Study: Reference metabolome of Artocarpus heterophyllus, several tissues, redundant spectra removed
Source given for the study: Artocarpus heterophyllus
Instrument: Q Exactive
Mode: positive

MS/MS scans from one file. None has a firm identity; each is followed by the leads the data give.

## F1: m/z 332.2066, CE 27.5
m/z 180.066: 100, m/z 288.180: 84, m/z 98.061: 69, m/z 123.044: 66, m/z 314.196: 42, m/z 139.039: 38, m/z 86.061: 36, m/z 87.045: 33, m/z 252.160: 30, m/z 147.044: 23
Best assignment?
Ion formula probably C16H30NO6+.
Fragment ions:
  m/z 86.061 C4H8NO+
  m/z 87.045 C4H7O2+
  m/z 98.061 C5H8NO+
  m/z 123.044 C7H7O2+
  m/z 139.039 C7H7O3+ loss of C9H23NO3
  m/z 147.044 C9H7O2+ loss of C7H23NO4
  m/z 180.066 C9H10NO3+ loss of C7H20O3
  m/z 252.160 C14H22NO3+ loss of C2H8O3
  m/z 288.180 C14H26NO5+ loss of C2H4O
  m/z 314.196 C16H28NO5+ loss of H2O

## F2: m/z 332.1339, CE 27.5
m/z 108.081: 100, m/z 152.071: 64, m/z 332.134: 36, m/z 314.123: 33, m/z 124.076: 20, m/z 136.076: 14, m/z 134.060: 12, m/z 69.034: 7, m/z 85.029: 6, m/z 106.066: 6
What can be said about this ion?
[M+H]+ of C14H21NO8; a weak lead is Pyridoxine + O-Hex, Cc1ncc(COC2OC(CO)C(O)C(O)C2O)c(CO)c1O or something close to it.
Fragment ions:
  m/z 69.034 C4H5O+
  m/z 85.029 C4H5O2+
  m/z 106.066 C7H8N+
  m/z 108.081 C7H10N+
  m/z 124.076 C7H10NO+
  m/z 134.060 C8H8NO+ loss of C6H14O7
  m/z 136.076 C8H10NO+ loss of C6H12O7
  m/z 152.071 C8H10NO2+ loss of C6H12O6
  m/z 314.123 C14H20NO7+ loss of H2O
  m/z 332.134 C14H22NO8+ (precursor)
Structure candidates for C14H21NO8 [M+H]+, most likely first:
  Pyridoxine + O-Hex, Cc1ncc(COC2OC(CO)C(O)C(O)C2O)c(CO)c1O, p=0.24
  Cc1ncc(COCC2OC(O)C(O)C(O)C2O)c(CO)c1O, p=0.06
  Cc1ncc(COC2(CO)OC(CO)C(O)C2O)c(CO)c1O, p=0.04
  not listed, p=0.66

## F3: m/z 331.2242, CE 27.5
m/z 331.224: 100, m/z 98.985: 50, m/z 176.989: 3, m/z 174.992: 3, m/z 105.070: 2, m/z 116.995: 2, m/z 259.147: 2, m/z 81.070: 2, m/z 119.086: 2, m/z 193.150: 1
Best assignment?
Tentative formulas, best first: C19H32NaO3+ (score 0.36, explains 57%).

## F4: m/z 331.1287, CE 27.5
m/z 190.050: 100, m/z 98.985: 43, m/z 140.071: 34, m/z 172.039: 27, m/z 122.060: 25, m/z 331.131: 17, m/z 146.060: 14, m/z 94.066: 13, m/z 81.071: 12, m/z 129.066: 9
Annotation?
Ion formula probably C17H19N2O5+.
Fragment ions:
  m/z 81.071 C6H9+
  m/z 94.066 C6H8N+
  m/z 122.060 C7H8NO+
  m/z 129.066 C5H9N2O2+
  m/z 140.071 C7H10NO2+ loss of C10H9NO3
  m/z 146.060 C9H8NO+ loss of C8H11NO4
  m/z 172.039 C10H6NO2+ loss of C7H13NO3
  m/z 190.050 C10H8NO3+ loss of C7H11NO2
  m/z 331.131 C17H19N2O5+ (precursor)

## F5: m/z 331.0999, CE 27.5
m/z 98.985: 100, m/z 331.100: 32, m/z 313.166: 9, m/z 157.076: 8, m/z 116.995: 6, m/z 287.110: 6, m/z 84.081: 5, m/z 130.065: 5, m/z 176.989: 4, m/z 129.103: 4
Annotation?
Low-mass fragments fit 130.065 C9H8N+, 84.081 C5H10N+.

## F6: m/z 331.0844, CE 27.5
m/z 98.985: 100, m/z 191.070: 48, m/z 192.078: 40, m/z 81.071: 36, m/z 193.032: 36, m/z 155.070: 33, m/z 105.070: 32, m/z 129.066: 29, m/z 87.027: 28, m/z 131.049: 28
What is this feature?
Low-mass fragments fit 155.070 C8H11O3+, 129.066 C5H9N2O2+, 105.070 C8H9+.

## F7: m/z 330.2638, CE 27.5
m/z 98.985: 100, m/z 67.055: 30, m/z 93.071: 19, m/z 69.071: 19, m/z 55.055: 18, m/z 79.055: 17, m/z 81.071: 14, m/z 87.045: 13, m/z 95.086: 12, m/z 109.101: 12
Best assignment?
C18H36NO4+; most likely C18H32O4 as [M+NH4]+. No structure assigned.
Fragment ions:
  m/z 55.055 C4H7+
  m/z 67.055 C5H7+
  m/z 69.071 C5H9+
  m/z 79.055 C6H7+
  m/z 81.071 C6H9+
  m/z 87.045 C4H7O2+
  m/z 93.071 C7H9+
  m/z 95.086 C7H11+
  m/z 109.101 C8H13+

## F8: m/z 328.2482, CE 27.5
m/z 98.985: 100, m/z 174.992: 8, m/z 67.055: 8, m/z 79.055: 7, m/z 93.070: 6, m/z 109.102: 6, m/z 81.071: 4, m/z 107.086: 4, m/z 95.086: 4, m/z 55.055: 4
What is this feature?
C18H34NO4+; most likely C18H30O4 as [M+NH4]+. No structure assigned. Some main peaks are unassigned, so the spectrum may be mixed.

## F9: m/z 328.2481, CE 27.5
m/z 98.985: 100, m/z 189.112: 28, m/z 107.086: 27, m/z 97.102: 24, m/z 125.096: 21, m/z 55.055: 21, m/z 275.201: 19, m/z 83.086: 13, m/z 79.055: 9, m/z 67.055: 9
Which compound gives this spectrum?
Ion formula C18H34NO4+; adduct and structure open.
Fragment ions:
  m/z 55.055 C4H7+
  m/z 67.055 C5H7+
  m/z 79.055 C6H7+
  m/z 83.086 C6H11+
  m/z 97.102 C7H13+
  m/z 107.086 C8H11+
  m/z 125.096 C8H13O+
  m/z 189.112 C9H17O4+ loss of C9H17N
  m/z 275.201 C18H27O2+ loss of 2 H2O + NH3

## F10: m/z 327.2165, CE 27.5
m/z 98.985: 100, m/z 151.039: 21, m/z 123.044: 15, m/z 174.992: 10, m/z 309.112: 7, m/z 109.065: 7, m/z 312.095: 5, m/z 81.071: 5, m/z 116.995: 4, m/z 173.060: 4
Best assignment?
Ion formula probably C18H31O5+. Some main peaks are unassigned, so the spectrum may be mixed.

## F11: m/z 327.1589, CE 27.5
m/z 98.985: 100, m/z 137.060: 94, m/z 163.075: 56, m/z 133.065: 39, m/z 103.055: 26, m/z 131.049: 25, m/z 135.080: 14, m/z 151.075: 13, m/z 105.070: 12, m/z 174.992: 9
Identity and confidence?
Ion formula C20H23O4+; adduct and structure open.
Fragment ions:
  m/z 103.055 C8H7+
  m/z 105.070 C8H9+
  m/z 131.049 C9H7O+ loss of C11H16O3
  m/z 133.065 C9H9O+ loss of C11H14O3
  m/z 135.080 C9H11O+ loss of C11H12O3
  m/z 137.060 C8H9O2+ loss of C12H14O2
  m/z 151.075 C9H11O2+ loss of C11H12O2
  m/z 163.075 C10H11O2+ loss of C10H12O2
Structure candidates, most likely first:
  Secoisolariciresinol, COc1cc(CC(CO)C(CO)Cc2ccc(O)c(OC)c2)ccc1O as [M+H-2H2O]+, p=0.30
  CC=Cc1cc(OC)c2c(c1)C(C)C(c1ccc(O)c(OC)c1)O2 as [M+H]+, p=0.05
  not listed, p=0.65

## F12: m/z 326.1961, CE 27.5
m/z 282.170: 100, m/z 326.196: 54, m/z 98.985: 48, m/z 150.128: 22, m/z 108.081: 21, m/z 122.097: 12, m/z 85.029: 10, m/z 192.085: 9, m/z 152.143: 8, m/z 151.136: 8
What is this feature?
Low-mass fragments fit 152.143 C10H18N+, 150.128 C10H16N+, 122.097 C8H12N+, 108.081 C7H10N+, 85.029 C4H5O2+.

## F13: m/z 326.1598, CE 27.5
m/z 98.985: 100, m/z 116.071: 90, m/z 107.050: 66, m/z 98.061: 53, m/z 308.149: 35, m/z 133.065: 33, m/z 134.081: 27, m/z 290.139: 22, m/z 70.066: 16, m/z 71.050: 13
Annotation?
C16H24NO6+; most likely C16H23NO6 as [M+H]+. No structure assigned.
Fragment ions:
  m/z 70.066 C4H8N+
  m/z 71.050 C4H7O+
  m/z 98.061 C5H8NO+
  m/z 107.050 C7H7O+
  m/z 116.071 C5H10NO2+
  m/z 133.065 C9H9O+ loss of C7H15NO5
  m/z 134.081 C5H12NO3+ loss of C11H12O3
  m/z 290.139 C16H20NO4+ loss of 2 H2O
  m/z 308.149 C16H22NO5+ loss of H2O

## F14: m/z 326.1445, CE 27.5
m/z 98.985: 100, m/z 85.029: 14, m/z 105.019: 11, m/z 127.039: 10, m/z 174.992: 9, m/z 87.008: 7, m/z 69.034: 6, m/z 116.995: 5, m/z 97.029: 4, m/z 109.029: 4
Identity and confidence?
C12H24NO9+; most likely C12H20O9 as [M+NH4]+. No structure assigned. Some main peaks are unassigned, so the spectrum may be mixed.

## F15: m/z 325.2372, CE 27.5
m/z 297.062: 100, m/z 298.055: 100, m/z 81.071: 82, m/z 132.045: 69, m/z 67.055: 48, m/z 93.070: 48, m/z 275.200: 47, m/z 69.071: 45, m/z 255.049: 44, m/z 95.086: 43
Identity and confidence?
Ion formula probably C19H33O4+.
Fragment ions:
  m/z 67.055 C5H7+
  m/z 69.071 C5H9+
  m/z 81.071 C6H9+
  m/z 93.070 C7H9+
  m/z 95.086 C7H11+
  m/z 275.200 C18H27O2+ loss of CH6O2

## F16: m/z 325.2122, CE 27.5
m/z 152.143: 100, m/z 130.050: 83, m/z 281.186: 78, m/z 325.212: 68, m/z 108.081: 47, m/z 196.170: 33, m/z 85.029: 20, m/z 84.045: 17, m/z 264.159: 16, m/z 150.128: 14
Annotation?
Precursor loses C5H7NO3 to 196.170. Low-mass fragments fit 152.143 C10H18N+, 150.128 C10H16N+, 130.050 C5H8NO3+, 108.081 C7H10N+, 85.029 C4H5O2+, 84.045 C4H6NO+.

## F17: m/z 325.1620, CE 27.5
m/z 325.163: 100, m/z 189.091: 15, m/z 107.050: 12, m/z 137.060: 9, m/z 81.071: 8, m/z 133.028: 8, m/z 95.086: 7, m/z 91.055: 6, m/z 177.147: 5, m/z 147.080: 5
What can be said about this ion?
Ion formula probably C15H26NaO6+.
Fragment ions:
  m/z 81.071 C6H9+
  m/z 91.055 C7H7+
  m/z 95.086 C7H11+
  m/z 107.050 C7H7O+
  m/z 133.028 C8H5O2+ loss of C7H21NaO4
  m/z 137.060 C8H9O2+ loss of C7H17NaO4
  m/z 147.080 C10H11O+ loss of C5H15NaO5
  m/z 189.091 C12H13O2+ loss of C3H13NaO4
  m/z 325.163 C15H26NaO6+ (precursor)

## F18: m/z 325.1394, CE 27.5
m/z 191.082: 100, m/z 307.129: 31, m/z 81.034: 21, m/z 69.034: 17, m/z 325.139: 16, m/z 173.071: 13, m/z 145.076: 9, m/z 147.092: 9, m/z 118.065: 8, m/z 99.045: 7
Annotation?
[M+H]+ of C15H20N2O6, probably Quinoxalinedione + 2Methyl +, Cc1cc2[nH]c(=O)c(=O)n(CC(O)C(O)C(O)CO)c2cc1C.
Fragment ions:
  m/z 69.034 C4H5O+
  m/z 81.034 C5H5O+
  m/z 99.045 C5H7O2+
  m/z 118.065 C8H8N+
  m/z 145.076 C9H9N2+ loss of C6H12O6
  m/z 147.092 C9H11N2+ loss of C6H10O6
  m/z 173.071 C10H9N2O+ loss of C5H12O5
  m/z 191.082 C10H11N2O2+ (piece *n1c(=O)c(=O)[nH]c2cc(C)c(C)cc21)
  m/z 307.129 C15H19N2O5+ loss of H2O
  m/z 325.139 C15H21N2O6+ (precursor)
Structure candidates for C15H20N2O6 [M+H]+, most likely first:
  Quinoxalinedione + 2Methyl +, Cc1cc2[nH]c(=O)c(=O)n(CC(O)C(O)C(O)CO)c2cc1C, p=0.82
  not listed, p=0.18

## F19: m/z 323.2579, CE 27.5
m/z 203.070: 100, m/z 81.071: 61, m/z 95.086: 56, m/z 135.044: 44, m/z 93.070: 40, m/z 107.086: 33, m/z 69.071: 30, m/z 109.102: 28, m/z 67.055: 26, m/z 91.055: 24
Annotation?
Ion formula C20H35O3+; adduct and structure open.
Fragment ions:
  m/z 67.055 C5H7+
  m/z 69.071 C5H9+
  m/z 81.071 C6H9+
  m/z 91.055 C7H7+
  m/z 93.070 C7H9+
  m/z 95.086 C7H11+
  m/z 107.086 C8H11+
  m/z 109.102 C8H13+
  m/z 135.044 C8H7O2+ loss of C12H28O

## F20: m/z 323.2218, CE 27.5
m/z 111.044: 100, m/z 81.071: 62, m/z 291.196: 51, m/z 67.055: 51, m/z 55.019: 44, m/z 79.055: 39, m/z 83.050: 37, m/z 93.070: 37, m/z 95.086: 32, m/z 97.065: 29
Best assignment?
Tentatively the lipid FA 18:4;O2 methyl ester (C19H30O4, [M+H]+).
Fragment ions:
  m/z 55.019 C3H3O+
  m/z 67.055 C5H7+
  m/z 79.055 C6H7+
  m/z 81.071 C6H9+
  m/z 83.050 C5H7O+
  m/z 93.070 C7H9+
  m/z 95.086 C7H11+
  m/z 97.065 C6H9O+
  m/z 111.044 C6H7O2+
  m/z 291.196 C18H27O3+ loss of CH4O

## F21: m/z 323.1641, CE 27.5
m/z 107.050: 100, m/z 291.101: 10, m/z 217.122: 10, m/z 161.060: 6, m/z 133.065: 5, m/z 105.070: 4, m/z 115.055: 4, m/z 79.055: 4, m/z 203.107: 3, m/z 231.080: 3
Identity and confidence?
C21H23O3+; most likely C21H22O3 as [M+H]+. No structure assigned.
Fragment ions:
  m/z 105.070 C8H9+
  m/z 107.050 C7H7O+
  m/z 133.065 C9H9O+ loss of C12H14O2
  m/z 161.060 C10H9O2+ loss of C11H14O
  m/z 217.122 C14H17O2+ loss of C7H6O

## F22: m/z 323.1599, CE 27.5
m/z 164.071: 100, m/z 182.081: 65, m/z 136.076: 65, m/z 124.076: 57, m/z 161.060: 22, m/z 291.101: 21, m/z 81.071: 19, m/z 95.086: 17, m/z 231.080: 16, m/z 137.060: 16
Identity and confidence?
Ion formula probably C16H23N2O5+.
Fragment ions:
  m/z 81.071 C6H9+
  m/z 95.086 C7H11+
  m/z 124.076 C7H10NO+ loss of C9H13NO4
  m/z 136.076 C8H10NO+ loss of C8H13NO4
  m/z 137.060 C8H9O2+ loss of C8H14N2O3
  m/z 161.060 C10H9O2+ loss of C6H14N2O3
  m/z 164.071 C9H10NO2+ loss of C7H13NO3
  m/z 182.081 C9H12NO3+ loss of C7H11NO2

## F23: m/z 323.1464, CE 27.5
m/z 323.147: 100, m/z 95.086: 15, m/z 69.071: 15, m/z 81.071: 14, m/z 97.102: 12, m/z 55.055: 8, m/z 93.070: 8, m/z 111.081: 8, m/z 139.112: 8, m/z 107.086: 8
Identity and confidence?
Ion formula probably C15H24NaO6+. This spectrum alone may not be enough to confirm it.
Fragment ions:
  m/z 55.055 C4H7+
  m/z 69.071 C5H9+
  m/z 81.071 C6H9+
  m/z 93.070 C7H9+
  m/z 95.086 C7H11+
  m/z 97.102 C7H13+
  m/z 107.086 C8H11+
  m/z 111.081 C7H11O+
  m/z 139.112 C9H15O+ loss of C6H9NaO5
  m/z 323.147 C15H24NaO6+ (precursor)

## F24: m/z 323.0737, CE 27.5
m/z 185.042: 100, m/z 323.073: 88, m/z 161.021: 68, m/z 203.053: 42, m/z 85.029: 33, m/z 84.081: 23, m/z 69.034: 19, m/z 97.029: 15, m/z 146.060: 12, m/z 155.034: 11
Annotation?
Precursor loses C6H10O5 to 161.021. Low-mass fragments fit 155.034 C7H7O4+, 97.029 C5H5O2+, 85.029 C4H5O2+, 84.081 C5H10N+.

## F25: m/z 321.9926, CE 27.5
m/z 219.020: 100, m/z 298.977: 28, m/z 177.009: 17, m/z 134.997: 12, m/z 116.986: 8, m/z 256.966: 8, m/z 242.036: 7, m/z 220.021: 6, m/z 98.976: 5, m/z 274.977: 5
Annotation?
Not annotated.

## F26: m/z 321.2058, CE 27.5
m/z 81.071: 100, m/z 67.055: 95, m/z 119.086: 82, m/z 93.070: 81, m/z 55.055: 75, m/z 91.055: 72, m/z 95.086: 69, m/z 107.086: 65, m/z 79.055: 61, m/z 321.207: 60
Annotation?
C19H29O4+; most likely C19H28O4 as [M+H]+. No structure assigned.
Fragment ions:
  m/z 55.055 C4H7+
  m/z 67.055 C5H7+
  m/z 79.055 C6H7+
  m/z 81.071 C6H9+
  m/z 91.055 C7H7+
  m/z 93.070 C7H9+
  m/z 95.086 C7H11+
  m/z 107.086 C8H11+
  m/z 119.086 C9H11+
  m/z 321.207 C19H29O4+ (precursor)

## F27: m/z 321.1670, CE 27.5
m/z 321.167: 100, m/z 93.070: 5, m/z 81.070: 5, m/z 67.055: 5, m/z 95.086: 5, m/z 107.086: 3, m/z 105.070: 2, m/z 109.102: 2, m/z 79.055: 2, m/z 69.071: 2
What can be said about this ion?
C16H26NaO5+; most likely C16H26O5 as [M+Na]+. No structure assigned.
Fragment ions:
  m/z 67.055 C5H7+
  m/z 69.071 C5H9+
  m/z 79.055 C6H7+
  m/z 81.070 C6H9+
  m/z 93.070 C7H9+
  m/z 95.086 C7H11+
  m/z 105.070 C8H9+
  m/z 107.086 C8H11+
  m/z 109.102 C8H13+
  m/z 321.167 C16H26NaO5+ (precursor)
Structure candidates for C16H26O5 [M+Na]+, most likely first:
  CC1CCC2C(C)C(O)OC3OC4(C)CCC1C32COO4, p=0.10
  Artemether, COC1OC2OC3(C)CCC4C(C)CCC(C1C)C24OO3, p=0.06
  not listed, p=0.84

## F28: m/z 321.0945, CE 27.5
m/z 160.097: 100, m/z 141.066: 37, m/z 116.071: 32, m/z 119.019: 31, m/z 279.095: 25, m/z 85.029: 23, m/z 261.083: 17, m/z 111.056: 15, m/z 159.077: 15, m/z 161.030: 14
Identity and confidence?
Low-mass fragments fit 160.097 C7H14NO3+, 141.066 C6H9N2O2+, 116.071 C5H10NO2+, 111.056 C5H7N2O+.

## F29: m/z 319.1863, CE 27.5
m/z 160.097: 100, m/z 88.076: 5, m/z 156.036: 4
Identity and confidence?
The ion at 160.097 would be the monomer if this is a proton-bound dimer. Tentative formulas, best first: C14H27N2O6+ (score 0.59, explains 58%). Top candidate: [M+H]+ of C14H26N2O6. If C14H27N2O6+: assigned ions: 160.097 C7H14NO3+, 88.076 C4H10NO+.

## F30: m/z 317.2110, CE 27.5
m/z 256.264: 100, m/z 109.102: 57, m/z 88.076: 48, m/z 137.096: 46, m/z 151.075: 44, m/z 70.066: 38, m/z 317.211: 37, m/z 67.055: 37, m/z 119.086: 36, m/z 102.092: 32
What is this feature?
Low-mass fragments fit 137.096 C9H13O+, 119.086 C9H11+, 109.102 C8H13+, 102.092 C5H12NO+, 88.076 C4H10NO+.

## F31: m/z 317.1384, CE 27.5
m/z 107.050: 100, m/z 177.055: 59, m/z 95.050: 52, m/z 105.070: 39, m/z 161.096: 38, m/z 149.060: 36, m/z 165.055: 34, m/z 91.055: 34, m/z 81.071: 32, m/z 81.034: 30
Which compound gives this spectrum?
C18H21O5+; most likely C18H20O5 as [M+H]+. No structure assigned.
Fragment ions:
  m/z 81.034 C5H5O+
  m/z 81.071 C6H9+
  m/z 91.055 C7H7+
  m/z 95.050 C6H7O+
  m/z 105.070 C8H9+
  m/z 107.050 C7H7O+
  m/z 149.060 C9H9O2+ loss of C9H12O3
  m/z 161.096 C11H13O+ loss of C7H8O4
  m/z 165.055 C9H9O3+ loss of C9H12O2
  m/z 177.055 C10H9O3+ loss of C8H12O2

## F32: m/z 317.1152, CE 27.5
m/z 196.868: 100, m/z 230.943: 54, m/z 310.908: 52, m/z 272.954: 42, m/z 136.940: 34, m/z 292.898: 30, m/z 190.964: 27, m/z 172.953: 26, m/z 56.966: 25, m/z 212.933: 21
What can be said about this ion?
Reads as metal adduct ion.

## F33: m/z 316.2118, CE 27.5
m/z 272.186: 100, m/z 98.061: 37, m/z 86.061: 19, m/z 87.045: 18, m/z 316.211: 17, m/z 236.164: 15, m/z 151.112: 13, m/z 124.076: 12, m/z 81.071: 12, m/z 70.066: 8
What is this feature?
Ion formula probably C16H30NO5+.
Fragment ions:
  m/z 70.066 C4H8N+
  m/z 81.071 C6H9+
  m/z 86.061 C4H8NO+
  m/z 87.045 C4H7O2+
  m/z 98.061 C5H8NO+
  m/z 124.076 C7H10NO+ loss of C9H20O4
  m/z 151.112 C10H15O+ loss of C6H15NO4
  m/z 236.164 C14H22NO2+ loss of C2H8O3
  m/z 272.186 C14H26NO4+ loss of C2H4O
  m/z 316.211 C16H30NO5+ (precursor)

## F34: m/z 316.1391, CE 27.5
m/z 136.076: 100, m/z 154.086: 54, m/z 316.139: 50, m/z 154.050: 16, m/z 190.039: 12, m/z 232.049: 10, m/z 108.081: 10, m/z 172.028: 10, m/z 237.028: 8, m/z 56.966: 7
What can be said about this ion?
C14H22NO7+; most likely C14H21NO7 as [M+H]+. No structure assigned.
Fragment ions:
  m/z 108.081 C7H10N+
  m/z 136.076 C8H10NO+ loss of C6H12O6
  m/z 154.050 C7H8NO3+ loss of C7H14O4
  m/z 154.086 C8H12NO2+ loss of C6H10O5
  m/z 316.139 C14H22NO7+ (precursor)
